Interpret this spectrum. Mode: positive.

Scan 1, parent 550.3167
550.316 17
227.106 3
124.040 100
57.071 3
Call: Tentatively CC(C1CC2(C)OC(c3cccnc3)(O1)OC2(C)C)C1CCC2C3C(=CCC12C)C(C)C1(CCC(=O)O1)C1OC31 (C33H43NO6, [M+H]+). Estimated probability 0.59.
Peaks:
  124.040 = C6H6NO2+
  550.316 = C33H44NO6+ (precursor)
Chance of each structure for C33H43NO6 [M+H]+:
  CC(C1CC2(C)OC(c3cccnc3)(O1)OC2(C)C)C1CCC2C3C(=CCC12C)C(C)C1(CCC(=O)O1)C1OC31 0.59
  something else 0.41
